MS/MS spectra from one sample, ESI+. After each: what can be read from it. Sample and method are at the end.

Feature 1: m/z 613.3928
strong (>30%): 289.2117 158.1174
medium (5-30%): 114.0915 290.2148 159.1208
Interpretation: Unassigned. Observed at 0.3 min.

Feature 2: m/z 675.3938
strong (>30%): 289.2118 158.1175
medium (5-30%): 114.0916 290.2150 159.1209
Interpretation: Unassigned. Observed at 0.4 min.

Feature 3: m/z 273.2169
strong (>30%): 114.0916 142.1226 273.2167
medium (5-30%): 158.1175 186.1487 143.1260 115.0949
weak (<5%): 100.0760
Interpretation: Candidate ion formulas, none certain: C14H29N2O3+ (79% of fragment height). The first would be C14H28N2O3 as [M+H]+. Under C14H29N2O3+: fragment formulas: 186.1487 C10H20NO2+, 158.1175 C8H16NO2+, 142.1226 C8H16NO+, 114.0916 C6H12NO+, 100.0760 C5H10NO+. Observed at 0.4 min.

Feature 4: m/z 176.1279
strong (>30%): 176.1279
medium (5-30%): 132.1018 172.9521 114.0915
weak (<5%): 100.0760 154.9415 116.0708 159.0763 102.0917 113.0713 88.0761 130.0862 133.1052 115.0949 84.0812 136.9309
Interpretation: Ion C8H18NO3+, likely [M+H]+ of C8H17NO3; structure open. Observed at 0.3 min.
Possible structures for C8H18NO3 [M]+ (probability): 2-[4-(2-hydroxyethyl)morpholin-4-ium-4-yl]ethanol, OCC[N+]1(CCO)CCOCC1: 0.10 | other: 0.90
Peaks: 84.0812 C5H10N+ (C3H8O3 lost) | 88.0761 C4H10NO+ (C4H8O2 lost) | 100.0760 C5H10NO+ (C3H8O2 lost) | 102.0917 C5H12NO+ (C3H6O2 lost) | 114.0915 C6H12NO+ (C2H6O2 lost) | 116.0708 C5H10NO2+ (C3H8O lost) | 130.0862 C6H12NO2+ (C2H6O lost) | 132.1018 C6H14NO2+ (C2H4O lost) | 176.1279 C8H18NO3+ precursor

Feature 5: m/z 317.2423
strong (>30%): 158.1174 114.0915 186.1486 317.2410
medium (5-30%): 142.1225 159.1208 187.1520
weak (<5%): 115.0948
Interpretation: Candidate ion formulas, none certain: C16H33N2O4+ (78% of fragment height). Observed at 0.3 min.

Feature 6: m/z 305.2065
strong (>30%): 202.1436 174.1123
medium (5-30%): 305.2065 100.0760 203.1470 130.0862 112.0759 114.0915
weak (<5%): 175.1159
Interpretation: Candidate ion formulas, none certain: C14H29N2O5+ (83% of fragment height). Observed at 0.4 min.

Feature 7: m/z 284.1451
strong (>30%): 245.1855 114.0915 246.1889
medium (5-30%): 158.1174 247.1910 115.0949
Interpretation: Ion formula probably C12H23NNaO5+. Another ion of the same compound would help confirm this. Some main peaks are unassigned, so the spectrum may be mixed. Observed at 0.3 min.

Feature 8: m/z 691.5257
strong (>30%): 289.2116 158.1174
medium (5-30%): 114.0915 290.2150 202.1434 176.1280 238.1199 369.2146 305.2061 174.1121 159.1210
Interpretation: Likely inorganic or metal-containing ion. This scan alone may not settle the call. Observed at 0.3 min.

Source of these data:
Organism: Homo sapiens
Instrument: Q Exactive
Preparation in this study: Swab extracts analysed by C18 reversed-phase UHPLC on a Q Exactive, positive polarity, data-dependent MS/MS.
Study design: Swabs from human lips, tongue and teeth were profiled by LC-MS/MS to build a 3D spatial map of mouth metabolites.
Material: mouth swab
Method: C18 RP-UHPLC, Q Exactive, positive mode
Dataset: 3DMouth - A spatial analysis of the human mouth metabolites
Keywords: Human, Swab, Mouth, Teeth
